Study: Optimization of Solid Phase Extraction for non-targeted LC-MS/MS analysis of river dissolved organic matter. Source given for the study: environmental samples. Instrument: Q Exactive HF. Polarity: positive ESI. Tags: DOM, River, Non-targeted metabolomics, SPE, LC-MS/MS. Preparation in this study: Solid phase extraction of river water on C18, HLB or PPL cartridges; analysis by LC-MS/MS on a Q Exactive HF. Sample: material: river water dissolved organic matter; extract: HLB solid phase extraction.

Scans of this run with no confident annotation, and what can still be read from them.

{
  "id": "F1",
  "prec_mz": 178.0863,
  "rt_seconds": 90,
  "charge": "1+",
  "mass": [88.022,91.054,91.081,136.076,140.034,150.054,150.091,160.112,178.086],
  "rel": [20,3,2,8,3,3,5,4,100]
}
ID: Precursor loses CO to 150.091, C2H2O to 136.076. By mass alone: 150.091 C9H12NO+, 136.076 C8H10NO+, 91.054 C7H7+. Possible markers: 136.076 (tyrosine immonium). Formula: undetermined. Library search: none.

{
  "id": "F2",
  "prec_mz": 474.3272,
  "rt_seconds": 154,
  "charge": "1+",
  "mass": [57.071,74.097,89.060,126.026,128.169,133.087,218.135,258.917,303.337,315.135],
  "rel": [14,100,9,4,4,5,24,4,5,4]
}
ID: By mass alone: 89.060 C4H9O2+, 74.097 C4H12N+. Formula: undetermined. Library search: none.

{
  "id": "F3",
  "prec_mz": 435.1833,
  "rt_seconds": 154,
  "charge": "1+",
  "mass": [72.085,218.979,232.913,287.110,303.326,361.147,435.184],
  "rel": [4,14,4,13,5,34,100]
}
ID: Tentative composition C17H32NaO11+.

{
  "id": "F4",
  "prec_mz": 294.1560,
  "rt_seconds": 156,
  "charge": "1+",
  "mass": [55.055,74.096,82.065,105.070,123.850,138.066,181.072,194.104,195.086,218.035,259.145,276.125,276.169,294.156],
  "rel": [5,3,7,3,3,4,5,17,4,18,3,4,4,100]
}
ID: Tentative composition C13H20N5O3+. (p = 0.61).
Peak formulas, by exact mass: 55.055: C4H7+ | 74.096: C4H12N+ | 82.065: C5H8N+ | 105.070: C8H9+ (loss of C5H11N5O3) | 138.066: C6H8N3O+ (loss of C7H12N2O2) | 181.072: C7H9N4O2+ (loss of C6H11NO) | 194.104: C8H12N5O+ (loss of C5H8O2) | 294.156: precursor

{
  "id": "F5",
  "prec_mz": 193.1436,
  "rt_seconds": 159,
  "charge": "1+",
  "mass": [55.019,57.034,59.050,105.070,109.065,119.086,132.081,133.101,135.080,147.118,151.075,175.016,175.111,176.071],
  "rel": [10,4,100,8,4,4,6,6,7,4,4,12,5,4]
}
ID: Ion C9H21O4+, likely [M+H]+ of C9H20O4; structure open. (p = 0.82).
Peak formulas, by exact mass: 55.019: C3H3O+ (loss of C6H18O3) | 57.034: C3H5O+ (loss of C6H16O3) | 59.050: C3H7O+ (loss of C6H14O3) | 105.070: C8H9+ (loss of CH12O4) | 109.065: C7H9O+ (loss of C2H12O3)
Ranked candidates for C9H20O4 [M+H]+: 3-[3-(3-hydroxypropoxy)propoxy]propan-1-ol, OCCCOCCCOCCCO (0.14) | 2-[2-(2-hydroxypropoxy)propoxy]propan-1-ol, CC(O)COC(C)COC(C)CO (0.05) | CC(CO)OCCCOCCCO (in silico) (0.03) | other (0.78)

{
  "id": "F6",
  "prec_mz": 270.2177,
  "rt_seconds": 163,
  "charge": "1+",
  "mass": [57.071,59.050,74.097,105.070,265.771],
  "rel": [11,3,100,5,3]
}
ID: By mass alone: 74.097 C4H12N+. Tentative formulas, best first: C14H28N3O2+ (score 0.47, explains 58%). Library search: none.

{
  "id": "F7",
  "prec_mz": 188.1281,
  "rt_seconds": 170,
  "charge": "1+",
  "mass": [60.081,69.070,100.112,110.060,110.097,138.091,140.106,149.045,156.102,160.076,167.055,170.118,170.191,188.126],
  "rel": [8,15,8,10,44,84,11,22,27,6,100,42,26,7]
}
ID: Ion C9H18NO3+, likely [M+H]+ of C9H17NO3; structure open. (p = 0.74).
Peak formulas, by exact mass: 60.081: C3H10N+ (loss of C6H8O3) | 69.070: C5H9+ (loss of C4H9NO3) | 100.112: C6H14N+ (loss of C3H4O3) | 110.060: C6H8NO+ (loss of C3H10O2) | 110.097: C7H12N+ (loss of C2H6O3) | 138.091: C8H12NO+ (loss of CH6O2) | 140.106: C8H14NO+ (loss of CH4O2) | 156.102: C8H14NO2+ (loss of CH4O) | 170.118: C9H16NO2+ (loss of H2O)

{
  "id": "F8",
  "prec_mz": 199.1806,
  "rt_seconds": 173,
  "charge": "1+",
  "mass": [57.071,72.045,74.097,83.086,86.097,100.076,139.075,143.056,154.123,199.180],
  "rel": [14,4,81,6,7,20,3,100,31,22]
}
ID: Ion C11H23N2O+, likely [M+H]+ of C11H22N2O; structure open. Likely class: Organic carbonic acids and derivatives. This scan alone may not settle the call. (p = 0.89).
Peak formulas, by exact mass: 57.071: C4H9+ (loss of C7H14N2O) | 72.045: C3H6NO+ (loss of C8H17N) | 74.097: C4H12N+ (loss of C7H11NO) | 83.086: C6H11+ (loss of C5H12N2O) | 86.097: C5H12N+ (loss of C6H11NO) | 100.076: C5H10NO+ (loss of C6H13N) | 154.123: C9H16NO+ (loss of C2H7N) | 199.180: precursor
Ranked candidates for C11H22N2O [M+H]+: 3-cyclohexyl-1,1-diethylurea, CCN(CC)C(=O)NC1CCCCC1 (0.18) | other (0.82)

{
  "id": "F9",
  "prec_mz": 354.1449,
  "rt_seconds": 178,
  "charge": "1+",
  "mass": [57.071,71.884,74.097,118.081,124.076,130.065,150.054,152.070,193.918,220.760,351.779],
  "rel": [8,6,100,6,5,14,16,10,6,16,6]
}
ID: By mass alone: 130.065 C9H8N+, 124.076 C7H10NO+, 74.097 C4H12N+, 57.071 C4H9+. Tentative formulas, best first: C19H20N3O4+ (score 0.40, explains 48%). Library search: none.

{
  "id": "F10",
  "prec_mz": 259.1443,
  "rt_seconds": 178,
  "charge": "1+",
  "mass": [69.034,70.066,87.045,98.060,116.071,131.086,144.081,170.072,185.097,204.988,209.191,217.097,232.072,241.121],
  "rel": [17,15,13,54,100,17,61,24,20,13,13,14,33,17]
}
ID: Ion C15H19N2O2+, likely [M+H]+ of C15H18N2O2; structure open. (p = 0.79).
Peak formulas, by exact mass: 69.034: C4H5O+ (loss of C11H14N2O) | 70.066: C4H8N+ (loss of C11H11NO2) | 87.045: C4H7O2+ (loss of C11H12N2) | 98.060: C5H8NO+ (loss of C10H11NO) | 116.071: C5H10NO2+ (loss of C10H9N) | 131.086: C10H11+ (loss of C5H8N2O2) | 144.081: C10H10N+ (loss of C5H9NO2) | 217.097: C12H13N2O2+ (loss of C3H6)

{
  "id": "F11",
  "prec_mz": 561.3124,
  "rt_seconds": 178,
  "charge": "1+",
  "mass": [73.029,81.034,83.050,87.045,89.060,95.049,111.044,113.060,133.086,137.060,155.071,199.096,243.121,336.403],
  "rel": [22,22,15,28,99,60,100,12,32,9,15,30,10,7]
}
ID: Tentative composition C24H49O14+. Another ion of the same compound would help confirm this. (p = 0.88).
Peak formulas, by exact mass: 73.029: C3H5O2+ | 81.034: C5H5O+ | 83.050: C5H7O+ | 87.045: C4H7O2+ | 89.060: C4H9O2+ | 95.049: C6H7O+ | 111.044: C6H7O2+ | 113.060: C6H9O2+ | 133.086: C6H13O3+ | 137.060: C8H9O2+ | 155.071: C8H11O3+ | 199.096: C10H15O4+

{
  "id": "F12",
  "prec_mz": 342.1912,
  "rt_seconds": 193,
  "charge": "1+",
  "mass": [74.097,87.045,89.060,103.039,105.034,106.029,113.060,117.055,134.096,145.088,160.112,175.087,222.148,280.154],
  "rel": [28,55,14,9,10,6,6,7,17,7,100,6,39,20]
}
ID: Tentative composition C17H28NO6+. (p = 0.67).
Peak formulas, by exact mass: 74.097: C4H12N+ | 87.045: C4H7O2+ | 89.060: C4H9O2+ | 103.039: C4H7O3+ | 105.034: C7H5O+ | 106.029: C6H4NO+ | 113.060: C6H9O2+ | 117.055: C5H9O3+ | 134.096: C9H12N+ | 160.112: C11H14N+ (loss of C6H14O6) | 222.148: C13H20NO2+ (loss of C4H8O4)

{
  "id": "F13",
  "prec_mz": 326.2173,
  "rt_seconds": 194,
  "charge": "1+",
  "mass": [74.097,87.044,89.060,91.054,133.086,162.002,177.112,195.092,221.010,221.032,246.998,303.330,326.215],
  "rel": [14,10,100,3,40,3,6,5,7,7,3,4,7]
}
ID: Ion C14H32NO7+, likely [M+NH4]+ of C14H28O7; structure open. (p = 0.89).
Peak formulas, by exact mass: 87.044: C4H7O2+ | 89.060: C4H9O2+ | 133.086: C6H13O3+ (loss of C8H19NO4) | 177.112: C8H17O4+ (loss of C6H15NO3) | 326.215: precursor
Ranked candidates: 21-Crown-7, C1COCCOCCOCCOCCOCCOCCO1 as [M+NH4]+ (0.45) | C=COCCOCCOCCOCCOCCOCCO as [M+NH4]+ (0.12) | 2-methyl-1,3,6,9,12,15,18-heptaoxacycloicosane, CC1OCCOCCOCCOCCOCCOCCO1 as [M+NH4]+ (0.07) | NCCOCCOCCOCCOCCOCCOCCO as [M+H]+ (0.03) | other (0.33)

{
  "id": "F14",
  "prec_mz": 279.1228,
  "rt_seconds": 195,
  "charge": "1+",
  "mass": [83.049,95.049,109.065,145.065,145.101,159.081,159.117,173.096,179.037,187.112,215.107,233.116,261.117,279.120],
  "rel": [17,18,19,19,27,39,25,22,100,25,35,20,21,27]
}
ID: Ion formula C15H19O5+; adduct and structure open. (p = 0.99).
Peak formulas, by exact mass: 83.049: C5H7O+ (loss of C10H12O4) | 95.049: C6H7O+ (loss of C9H12O4) | 109.065: C7H9O+ (loss of C8H10O4) | 145.065: C10H9O+ (loss of C5H10O4) | 145.101: C11H13+ (loss of C4H6O5) | 159.081: C11H11O+ (loss of C4H8O4) | 159.117: C12H15+ (loss of C3H4O5) | 173.096: C12H13O+ (loss of C3H6O4) | 187.112: C13H15O+ (loss of C2H4O4) | 215.107: C14H15O2+ (loss of CH2O2 + H2O) | 279.120: precursor

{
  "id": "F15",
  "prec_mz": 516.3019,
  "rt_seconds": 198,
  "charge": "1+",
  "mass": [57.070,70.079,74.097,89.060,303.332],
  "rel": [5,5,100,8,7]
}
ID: By mass alone: 89.060 C4H9O2+, 74.097 C4H12N+. Tentative formulas, best first: C22H46NO12+ (score 0.39, explains 76%). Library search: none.
